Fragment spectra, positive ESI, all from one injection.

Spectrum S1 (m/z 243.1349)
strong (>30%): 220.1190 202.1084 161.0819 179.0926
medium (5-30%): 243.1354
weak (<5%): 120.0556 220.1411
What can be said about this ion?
Ion formula C12H15N6+; adduct and structure open. This ion alone may not settle the call. RT = 54.9 min

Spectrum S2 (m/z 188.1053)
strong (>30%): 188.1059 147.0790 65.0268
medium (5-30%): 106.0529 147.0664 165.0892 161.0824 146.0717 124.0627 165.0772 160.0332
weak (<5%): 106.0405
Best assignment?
Low-mass fragments fit 161.0824 C8H9N4+, 146.0717 C8H8N3+. RT = 54.9 min

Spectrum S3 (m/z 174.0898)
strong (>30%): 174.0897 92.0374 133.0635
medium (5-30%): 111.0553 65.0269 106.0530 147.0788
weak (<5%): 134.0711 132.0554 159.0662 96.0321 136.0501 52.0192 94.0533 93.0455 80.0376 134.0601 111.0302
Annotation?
Losses from the precursor: HCN to 147.0788. RT = 54.9 min

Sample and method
Acquired on: Q Exactive
Method: iterative inclusion list acquisition
Material: sewage sludge
Title: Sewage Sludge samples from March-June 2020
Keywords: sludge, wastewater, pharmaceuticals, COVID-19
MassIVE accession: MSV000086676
